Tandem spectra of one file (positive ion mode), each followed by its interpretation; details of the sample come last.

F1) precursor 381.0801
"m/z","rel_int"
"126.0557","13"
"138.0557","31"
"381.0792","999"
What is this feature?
Ion formula C15H18NaO10+; adduct and structure open. A better scan would help confirm this. Retention 0.3 min.

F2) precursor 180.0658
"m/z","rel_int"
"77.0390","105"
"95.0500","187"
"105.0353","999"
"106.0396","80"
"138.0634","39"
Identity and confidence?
Ion formula C9H10NO3+; adduct and structure open. A better scan would help confirm this. Some main peaks are unassigned, so the spectrum may be mixed. Retention 1.5 min.

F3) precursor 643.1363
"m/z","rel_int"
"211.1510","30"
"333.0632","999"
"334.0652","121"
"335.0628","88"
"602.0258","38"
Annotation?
Tentative composition C24H28N8NaO8S2+. Retention 4.4 min.

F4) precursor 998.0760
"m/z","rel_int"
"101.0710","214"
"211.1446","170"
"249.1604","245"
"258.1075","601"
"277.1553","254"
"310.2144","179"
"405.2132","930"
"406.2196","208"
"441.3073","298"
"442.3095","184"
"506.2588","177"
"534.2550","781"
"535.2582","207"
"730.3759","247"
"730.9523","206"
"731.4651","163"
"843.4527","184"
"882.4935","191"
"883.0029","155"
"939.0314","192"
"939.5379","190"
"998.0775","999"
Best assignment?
Small ions: 101.0710 C4H9N2O+. Retention 5.0 min.

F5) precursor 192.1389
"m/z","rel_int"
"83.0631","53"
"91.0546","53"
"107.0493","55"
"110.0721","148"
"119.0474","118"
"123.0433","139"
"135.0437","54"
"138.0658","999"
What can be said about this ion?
Tentative composition C12H18NO+. Some main peaks are unassigned, so the spectrum may be mixed. Retention 5.3 min.

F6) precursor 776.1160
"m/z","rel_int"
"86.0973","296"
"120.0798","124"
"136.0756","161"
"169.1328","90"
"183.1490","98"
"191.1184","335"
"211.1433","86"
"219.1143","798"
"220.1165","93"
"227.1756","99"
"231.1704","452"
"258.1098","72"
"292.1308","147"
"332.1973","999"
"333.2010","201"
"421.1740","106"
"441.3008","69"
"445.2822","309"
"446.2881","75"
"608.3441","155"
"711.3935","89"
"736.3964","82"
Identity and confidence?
Small ions: 136.0756 C8H10NO+. Retention 5.3 min.

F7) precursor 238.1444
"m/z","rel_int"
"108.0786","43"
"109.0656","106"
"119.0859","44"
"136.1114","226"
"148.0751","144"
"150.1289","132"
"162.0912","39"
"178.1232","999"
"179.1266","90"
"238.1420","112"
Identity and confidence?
Ion C13H20NO3+, likely [M+H]+ of C13H19NO3; structure open. Retention 5.4 min.
Annotated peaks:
  m/z 238.1420 C13H20NO3+ precursor
  m/z 178.1232 C11H16NO+ (loss of C2H4O2)
  m/z 150.1289 C10H16N+ (loss of C3H4O3)
  m/z 148.0751 C9H10NO+ (loss of C4H10O2)
  m/z 136.1114 C9H14N+ (loss of C4H6O3)
  m/z 119.0859 C9H11+ (loss of C4H9NO3)
  m/z 109.0656 C7H9O+ (loss of C6H11NO2)

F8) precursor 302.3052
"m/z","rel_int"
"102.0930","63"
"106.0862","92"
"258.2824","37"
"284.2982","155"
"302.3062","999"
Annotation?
Ion formula C18H40NO2+; adduct and structure open. A better scan would help confirm this. Retention 6.4 min.

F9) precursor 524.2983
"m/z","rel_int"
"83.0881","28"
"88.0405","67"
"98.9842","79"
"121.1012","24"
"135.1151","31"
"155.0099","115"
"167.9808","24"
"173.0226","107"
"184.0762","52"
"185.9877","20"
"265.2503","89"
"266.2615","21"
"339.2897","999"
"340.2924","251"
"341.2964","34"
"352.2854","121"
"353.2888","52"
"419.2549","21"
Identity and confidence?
A weak lead: LPS 18:1, C24H46NO9P, [M+H]+. Retention 7.0 min.
Annotated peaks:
  m/z 352.2854 C21H38NO3+ (loss of C3H9O6P)
  m/z 339.2897 C21H39O3+ (loss of C3H8NO6P)
  m/z 184.0762 C12H10NO+
  m/z 155.0099 C3H8O5P+
  m/z 98.9842 H4O4P+
  m/z 88.0405 C3H6NO2+

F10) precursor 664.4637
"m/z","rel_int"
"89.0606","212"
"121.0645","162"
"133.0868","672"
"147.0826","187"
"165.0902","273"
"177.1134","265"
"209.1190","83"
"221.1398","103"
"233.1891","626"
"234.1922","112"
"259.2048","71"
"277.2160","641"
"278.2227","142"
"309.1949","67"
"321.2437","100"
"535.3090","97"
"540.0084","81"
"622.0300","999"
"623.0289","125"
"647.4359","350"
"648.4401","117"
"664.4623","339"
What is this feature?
Tentative composition C34H66NO11+. The call may need more than this one scan. Retention 7.2 min.

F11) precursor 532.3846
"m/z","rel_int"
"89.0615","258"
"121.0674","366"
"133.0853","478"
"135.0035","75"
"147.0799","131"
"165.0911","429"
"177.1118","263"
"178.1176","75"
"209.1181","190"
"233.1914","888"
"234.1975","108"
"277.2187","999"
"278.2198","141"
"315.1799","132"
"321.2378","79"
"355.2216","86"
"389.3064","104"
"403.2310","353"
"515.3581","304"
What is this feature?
Tentative composition C28H54NO8+. The call may need more than this one scan. Retention 7.2 min.

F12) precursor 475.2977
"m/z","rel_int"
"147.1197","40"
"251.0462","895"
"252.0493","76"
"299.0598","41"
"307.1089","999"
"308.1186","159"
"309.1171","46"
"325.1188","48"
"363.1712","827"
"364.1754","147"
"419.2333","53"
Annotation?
Ion C28H44O4P+, likely [M+H]+ of C28H43O4P; structure open. Retention 8.3 min.

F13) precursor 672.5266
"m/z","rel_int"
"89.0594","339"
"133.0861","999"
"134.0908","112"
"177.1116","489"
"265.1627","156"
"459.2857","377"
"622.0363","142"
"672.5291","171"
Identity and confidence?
Ion C34H74NO11+, likely [M+NH4]+ of C34H70O11; structure open. Class: Organooxygen compounds. Retention 8.4 min.
Annotated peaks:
  m/z 672.5291 C34H74NO11+ precursor
  m/z 177.1116 C8H17O4+
  m/z 133.0861 C6H13O3+
  m/z 89.0594 C4H9O2+
Candidates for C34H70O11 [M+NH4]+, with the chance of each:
  CCCCCCCCCCCCCCOCCOCCOCCOCCOCCOCCOCCOCCOCCOCCO (0.28)
  CCCCCCCCCCCCC(C)OCCOCCOCCOCCOCCOCCOCCOCCOCCOCCO (in silico) (0.05)
  none of these (0.67)

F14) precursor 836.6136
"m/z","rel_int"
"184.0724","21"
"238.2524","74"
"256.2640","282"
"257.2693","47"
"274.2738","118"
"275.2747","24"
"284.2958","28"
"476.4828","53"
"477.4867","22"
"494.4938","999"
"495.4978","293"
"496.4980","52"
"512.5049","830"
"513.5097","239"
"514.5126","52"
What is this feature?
Probably Hex2Cer 32:0;O2, C44H85NO13, as [M+H]+. Retention 9.7 min.
Annotated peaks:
  m/z 512.5049 C32H66NO3+
  m/z 494.4938 C32H64NO2+
  m/z 476.4828 C32H62NO+
  m/z 274.2738 C16H36NO2+
  m/z 256.2640 C16H34NO+
  m/z 238.2524 C16H32N+

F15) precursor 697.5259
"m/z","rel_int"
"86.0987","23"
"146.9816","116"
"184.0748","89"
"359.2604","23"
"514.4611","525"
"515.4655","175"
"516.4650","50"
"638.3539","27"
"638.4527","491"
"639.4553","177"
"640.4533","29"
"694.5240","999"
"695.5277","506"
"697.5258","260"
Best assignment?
Ion formula C37H75N2NaO6P+; adduct and structure open. Retention 9.9 min.

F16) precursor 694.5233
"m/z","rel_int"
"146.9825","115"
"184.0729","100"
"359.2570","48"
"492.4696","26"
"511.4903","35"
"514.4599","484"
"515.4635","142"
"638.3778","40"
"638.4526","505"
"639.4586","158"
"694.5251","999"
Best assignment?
Ion formula C38H73NNaO8+; adduct and structure open. Retention 9.9 min.

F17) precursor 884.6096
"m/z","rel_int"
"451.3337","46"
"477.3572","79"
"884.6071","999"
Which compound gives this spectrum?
A weak lead: Hex2Cer 34:1;O2, C46H87NO13, [M+Na]+. This ion alone may not settle the call. Retention 10.1 min.

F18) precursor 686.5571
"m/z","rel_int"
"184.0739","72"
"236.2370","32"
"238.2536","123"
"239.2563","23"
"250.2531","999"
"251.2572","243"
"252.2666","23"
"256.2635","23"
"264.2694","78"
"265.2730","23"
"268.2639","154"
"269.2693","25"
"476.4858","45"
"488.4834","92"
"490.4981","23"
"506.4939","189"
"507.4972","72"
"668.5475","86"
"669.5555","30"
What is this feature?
A weak lead: HexCer 33:1;O2, C39H75NO8, [M+H]+. Retention 10.2 min.
Annotated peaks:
  m/z 668.5475 C39H74NO7+ (loss of H2O)
  m/z 506.4939 C33H64NO2+ (loss of C6H12O6)
  m/z 488.4834 C33H62NO+ (loss of C6H14O7)
  m/z 268.2639 C17H34NO+
  m/z 264.2694 C18H34N+
  m/z 250.2531 C17H32N+
  m/z 238.2536 C16H32N+

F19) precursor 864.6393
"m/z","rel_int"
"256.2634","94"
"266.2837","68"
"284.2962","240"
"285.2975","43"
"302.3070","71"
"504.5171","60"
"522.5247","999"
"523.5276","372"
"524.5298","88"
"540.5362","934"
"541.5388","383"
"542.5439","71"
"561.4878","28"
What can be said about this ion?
A weak lead: Hex2Cer 34:0;O2, C46H89NO13, [M+H]+. Retention 10.3 min.
Annotated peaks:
  m/z 540.5362 C34H70NO3+
  m/z 522.5247 C34H68NO2+
  m/z 284.2962 C18H38NO+
  m/z 266.2837 C18H36N+
  m/z 256.2634 C16H34NO+

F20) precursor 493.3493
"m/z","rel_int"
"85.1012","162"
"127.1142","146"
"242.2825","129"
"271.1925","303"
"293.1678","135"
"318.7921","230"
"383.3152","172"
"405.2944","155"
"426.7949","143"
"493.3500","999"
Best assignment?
Tentative composition C27H50NaO6+. A better scan would help confirm this. Retention 10.4 min.

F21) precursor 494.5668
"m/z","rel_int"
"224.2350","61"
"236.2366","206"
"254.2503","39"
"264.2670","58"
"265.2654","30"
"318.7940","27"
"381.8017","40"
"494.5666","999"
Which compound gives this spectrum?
Tentative composition C34H72N+. Retention 10.8 min.

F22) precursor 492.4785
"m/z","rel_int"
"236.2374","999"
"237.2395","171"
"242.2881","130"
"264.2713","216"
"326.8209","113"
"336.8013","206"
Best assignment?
A weak lead: Cer 32:1;O2, C32H63NO3, [M+H-H2O]+. Retention 10.8 min.
Annotated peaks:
  m/z 236.2374 C16H30N+

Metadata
Source given for the study: food fermentation metagenome
Acquired on: maXis
Extract: ethanol
Food item: whipping cream (unwhipped)
Method: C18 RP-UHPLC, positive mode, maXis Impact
Material: cream
Study: GFOP - Food - Plate6 chocolate tea egg
Accession: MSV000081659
